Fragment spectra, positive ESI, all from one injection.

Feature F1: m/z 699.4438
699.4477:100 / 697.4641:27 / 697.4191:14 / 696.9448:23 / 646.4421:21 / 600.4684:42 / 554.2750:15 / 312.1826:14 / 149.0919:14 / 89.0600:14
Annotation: Low-mass fragments fit 89.0600 C4H9O2+. No formula scored well. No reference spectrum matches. RT 6.2 min.

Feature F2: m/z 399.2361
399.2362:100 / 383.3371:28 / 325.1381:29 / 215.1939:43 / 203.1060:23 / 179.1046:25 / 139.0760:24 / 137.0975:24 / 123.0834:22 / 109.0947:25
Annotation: No formula scored well. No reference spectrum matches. RT 4.1 min.

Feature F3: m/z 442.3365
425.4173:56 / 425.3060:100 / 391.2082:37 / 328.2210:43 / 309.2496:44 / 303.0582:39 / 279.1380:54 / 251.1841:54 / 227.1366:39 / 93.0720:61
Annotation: Best ion formula, uncertain: C21H48NO8+. Another ion of the same compound would help confirm this. Some main peaks are unassigned, so the spectrum may be mixed. RT 4.1 min.

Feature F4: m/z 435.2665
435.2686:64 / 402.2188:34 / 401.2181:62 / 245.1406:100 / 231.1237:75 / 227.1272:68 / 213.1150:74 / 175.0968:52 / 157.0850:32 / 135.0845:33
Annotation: No formula scored well. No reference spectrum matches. RT 4.2 min.

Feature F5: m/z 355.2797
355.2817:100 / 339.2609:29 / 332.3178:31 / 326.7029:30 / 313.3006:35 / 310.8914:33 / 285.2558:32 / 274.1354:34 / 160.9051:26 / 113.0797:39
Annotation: Best ion formula, uncertain: C19H40NaO4+. Another ion of the same compound would help confirm this. RT 7.1 min.

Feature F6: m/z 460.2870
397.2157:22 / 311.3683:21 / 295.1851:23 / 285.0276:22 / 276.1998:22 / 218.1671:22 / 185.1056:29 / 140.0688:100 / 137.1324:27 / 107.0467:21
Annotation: Low-mass fragments fit 137.1324 C10H17+. No formula scored well. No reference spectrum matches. RT 5.0 min.

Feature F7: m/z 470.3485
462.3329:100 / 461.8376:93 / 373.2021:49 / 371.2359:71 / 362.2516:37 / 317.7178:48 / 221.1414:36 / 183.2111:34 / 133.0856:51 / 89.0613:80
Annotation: Best ion formula, uncertain: C26H48NO6+. Some main peaks are unassigned, so the spectrum may be mixed. RT 7.0 min.

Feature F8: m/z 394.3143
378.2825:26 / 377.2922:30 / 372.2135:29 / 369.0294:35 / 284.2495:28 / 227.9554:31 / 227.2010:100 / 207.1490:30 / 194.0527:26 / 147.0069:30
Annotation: Best ion formula, uncertain: C20H44NO6+. A better scan would help confirm this. Some main peaks are unassigned, so the spectrum may be mixed. RT 6.5 min.

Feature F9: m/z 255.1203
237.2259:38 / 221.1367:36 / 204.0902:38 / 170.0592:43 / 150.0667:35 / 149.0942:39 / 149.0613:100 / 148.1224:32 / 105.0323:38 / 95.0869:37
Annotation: Best ion formula, uncertain: C13H19O5+. This spectrum alone may not be enough to confirm it. Some main peaks are unassigned, so the spectrum may be mixed. RT 3.5 min.

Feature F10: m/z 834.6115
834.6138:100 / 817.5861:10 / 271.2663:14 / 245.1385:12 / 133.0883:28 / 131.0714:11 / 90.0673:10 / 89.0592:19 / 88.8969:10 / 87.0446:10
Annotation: Neutral losses: NH3 to 817.5861. Low-mass fragments fit 89.0592 C4H9O2+, 87.0446 C4H7O2+. No formula scored well. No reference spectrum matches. RT 7.1 min.

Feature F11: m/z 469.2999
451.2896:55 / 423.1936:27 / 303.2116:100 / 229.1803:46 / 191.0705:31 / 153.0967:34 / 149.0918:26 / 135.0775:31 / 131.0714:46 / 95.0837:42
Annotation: Neutral losses: H2O to 451.2896. No formula scored well. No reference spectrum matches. RT 4.7 min.

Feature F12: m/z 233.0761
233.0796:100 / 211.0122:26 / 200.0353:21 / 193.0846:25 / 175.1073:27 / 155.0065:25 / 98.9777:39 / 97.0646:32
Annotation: Best ion formula, uncertain: C11H14NaO4+. A better scan would help confirm this. RT 4.1 min.

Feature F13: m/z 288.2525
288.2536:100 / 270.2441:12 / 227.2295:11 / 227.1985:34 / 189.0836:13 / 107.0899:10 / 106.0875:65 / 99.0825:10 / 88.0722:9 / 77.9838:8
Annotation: Tentatively Lauryl diethanolamide, CCCCCCCCCCCC(=O)N(CCO)CCO or a related isomer (C16H33NO3, [M+H]+). Estimated probability 0.54. RT 5.4 min.
Structure candidates for C16H33NO3 [M+H]+, most likely first: Lauryl diethanolamide, CCCCCCCCCCCC(=O)N(CCO)CCO: 54%; other: 46%
Peak assignments: 288.2536 C16H34NO3+ (precursor); 270.2441 C16H32NO2+; 227.1985 C14H27O2+; 106.0875 C4H12NO2+

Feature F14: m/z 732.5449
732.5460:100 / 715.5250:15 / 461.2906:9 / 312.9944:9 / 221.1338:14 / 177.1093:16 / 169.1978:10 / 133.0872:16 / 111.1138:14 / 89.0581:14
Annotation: Best ion formula, uncertain: C36H78NO13+. RT 6.7 min.

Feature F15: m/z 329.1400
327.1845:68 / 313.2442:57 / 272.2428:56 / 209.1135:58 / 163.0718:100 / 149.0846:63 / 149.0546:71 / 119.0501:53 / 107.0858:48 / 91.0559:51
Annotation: Best ion formula, uncertain: C19H21O5+. Another ion of the same compound would help confirm this. Some main peaks are unassigned, so the spectrum may be mixed. RT 5.9 min.

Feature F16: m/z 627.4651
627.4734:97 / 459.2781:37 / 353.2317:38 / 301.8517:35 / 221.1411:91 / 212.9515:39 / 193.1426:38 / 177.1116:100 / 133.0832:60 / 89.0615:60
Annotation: Composition C32H67O11+; not identified further. A better scan would help confirm this. Some main peaks are unassigned, so the spectrum may be mixed. RT 6.8 min.

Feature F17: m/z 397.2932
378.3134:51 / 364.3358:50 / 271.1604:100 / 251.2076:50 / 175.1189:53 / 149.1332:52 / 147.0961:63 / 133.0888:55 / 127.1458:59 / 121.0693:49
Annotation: Low-mass fragments fit 149.1332 C11H17+. No formula scored well. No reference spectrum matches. RT 6.7 min.

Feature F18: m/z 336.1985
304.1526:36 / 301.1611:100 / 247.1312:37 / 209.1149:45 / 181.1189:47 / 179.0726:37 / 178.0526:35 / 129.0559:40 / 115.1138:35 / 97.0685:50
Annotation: Neutral losses: H2O + NH3 to 301.1611. No formula scored well. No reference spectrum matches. RT 3.5 min.

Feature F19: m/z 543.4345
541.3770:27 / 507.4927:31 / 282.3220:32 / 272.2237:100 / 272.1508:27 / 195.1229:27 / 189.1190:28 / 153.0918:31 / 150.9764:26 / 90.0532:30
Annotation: Composition C30H59N2O6+; not identified further. A better scan would help confirm this. Some main peaks are unassigned, so the spectrum may be mixed. RT 5.9 min.

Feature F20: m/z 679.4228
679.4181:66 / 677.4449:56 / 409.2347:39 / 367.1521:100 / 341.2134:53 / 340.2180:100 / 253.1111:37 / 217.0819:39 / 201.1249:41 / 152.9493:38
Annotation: Best ion formula, uncertain: C32H64NaO13+. Another ion of the same compound would help confirm this. RT 5.7 min.

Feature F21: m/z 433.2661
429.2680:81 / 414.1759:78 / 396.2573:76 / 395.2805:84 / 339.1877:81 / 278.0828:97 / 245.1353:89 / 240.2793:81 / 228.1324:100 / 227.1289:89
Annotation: No formula scored well. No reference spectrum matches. RT 4.8 min.

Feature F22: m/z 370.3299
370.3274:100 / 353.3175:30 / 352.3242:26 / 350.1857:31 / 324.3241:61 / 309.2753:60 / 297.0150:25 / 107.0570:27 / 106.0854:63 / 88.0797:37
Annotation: Best ion formula, uncertain: C22H44NO3+. Some main peaks are unassigned, so the spectrum may be mixed. RT 7.0 min.

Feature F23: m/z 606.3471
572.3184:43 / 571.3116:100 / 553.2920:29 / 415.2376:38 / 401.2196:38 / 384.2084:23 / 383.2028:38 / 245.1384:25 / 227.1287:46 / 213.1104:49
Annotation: Composition C29H52NO12+; not identified further. A better scan would help confirm this. Estimated probability 0.96. RT 5.2 min.
Peak assignments: 571.3116 C29H47O11+; 401.2196 C20H33O8+; 383.2028 C20H31O7+; 245.1384 C12H21O5+; 227.1287 C12H19O4+; 213.1104 C11H17O4+

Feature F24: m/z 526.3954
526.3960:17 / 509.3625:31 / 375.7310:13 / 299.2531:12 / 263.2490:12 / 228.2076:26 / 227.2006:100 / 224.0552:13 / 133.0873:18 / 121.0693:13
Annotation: Composition C26H56NO9+; not identified further. A better scan would help confirm this. RT 6.5 min.

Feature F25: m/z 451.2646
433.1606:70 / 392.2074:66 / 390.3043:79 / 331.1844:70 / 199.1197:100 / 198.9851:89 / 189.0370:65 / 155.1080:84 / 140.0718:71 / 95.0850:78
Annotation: Low-mass fragments fit 155.1080 C9H15O2+, 140.0718 C7H10NO2+. No formula scored well. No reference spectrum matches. RT 4.3 min.

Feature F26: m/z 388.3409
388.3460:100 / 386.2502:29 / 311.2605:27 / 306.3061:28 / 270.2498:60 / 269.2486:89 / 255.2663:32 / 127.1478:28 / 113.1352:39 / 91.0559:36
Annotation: Low-mass fragments fit 127.1478 C9H19+. No formula scored well. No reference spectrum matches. RT 6.0 min.

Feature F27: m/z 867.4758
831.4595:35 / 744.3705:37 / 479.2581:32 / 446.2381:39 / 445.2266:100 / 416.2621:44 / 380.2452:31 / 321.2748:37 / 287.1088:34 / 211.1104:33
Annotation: Best ion formula, uncertain: C40H78NaO14P2+. Another ion of the same compound would help confirm this. Estimated probability 0.66. RT 7.0 min.
Peak assignments: 321.2748 C19H38NaO2+

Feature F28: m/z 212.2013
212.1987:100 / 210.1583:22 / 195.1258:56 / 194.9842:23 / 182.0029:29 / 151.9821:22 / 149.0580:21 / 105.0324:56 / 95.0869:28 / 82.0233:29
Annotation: Best ion formula, uncertain: C13H26NO+. A better scan would help confirm this. Some main peaks are unassigned, so the spectrum may be mixed. RT 4.1 min.

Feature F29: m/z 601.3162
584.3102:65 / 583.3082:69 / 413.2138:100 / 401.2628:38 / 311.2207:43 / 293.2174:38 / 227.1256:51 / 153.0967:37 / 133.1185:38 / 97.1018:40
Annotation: Neutral losses: H2O to 583.3082. Low-mass fragments fit 97.1018 C7H13+. No formula scored well. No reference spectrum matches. RT 5.2 min.

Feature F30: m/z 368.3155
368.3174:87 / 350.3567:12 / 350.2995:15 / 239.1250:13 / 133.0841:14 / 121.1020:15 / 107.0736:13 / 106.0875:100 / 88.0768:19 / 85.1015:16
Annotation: Best ion formula, uncertain: C22H42NO3+. Estimated probability 0.70. RT 6.6 min.
Peak assignments: 368.3174 C22H42NO3+ (precursor); 121.1020 C9H13+; 106.0875 C4H12NO2+; 88.0768 C4H10NO+; 85.1015 C6H13+

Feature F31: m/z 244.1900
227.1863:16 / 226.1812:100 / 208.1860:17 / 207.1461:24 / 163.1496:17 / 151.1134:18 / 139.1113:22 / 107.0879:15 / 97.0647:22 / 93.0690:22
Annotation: Composition C13H26NO3+; not identified further. RT 4.2 min.

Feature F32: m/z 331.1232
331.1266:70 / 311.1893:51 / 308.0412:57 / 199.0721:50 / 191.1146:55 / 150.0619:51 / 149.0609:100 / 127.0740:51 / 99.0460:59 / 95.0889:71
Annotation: Best ion formula, uncertain: C15H20N2NaO5+. Another ion of the same compound would help confirm this. RT 3.3 min.

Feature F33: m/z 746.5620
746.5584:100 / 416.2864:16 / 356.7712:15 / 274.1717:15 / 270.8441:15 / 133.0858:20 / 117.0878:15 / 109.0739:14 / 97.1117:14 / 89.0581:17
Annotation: Best ion formula, uncertain: C37H80NO13+. A better scan would help confirm this. RT 6.7 min.

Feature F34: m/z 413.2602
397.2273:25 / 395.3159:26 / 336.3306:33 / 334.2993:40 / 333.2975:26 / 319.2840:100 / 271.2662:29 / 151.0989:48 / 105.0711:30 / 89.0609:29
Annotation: Best ion formula, uncertain: C19H41O7S+. A better scan would help confirm this. Some main peaks are unassigned, so the spectrum may be mixed. RT 6.2 min.

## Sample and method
Organism or sample type: Homo sapiens
Mass spectrometer: maXis
Clinical group: healthy
Method: C18 positive ESI, maXis Q-TOF
Time: week 5.5
Treatment: common beauty products applied
Material: skin swab, Arm
Project: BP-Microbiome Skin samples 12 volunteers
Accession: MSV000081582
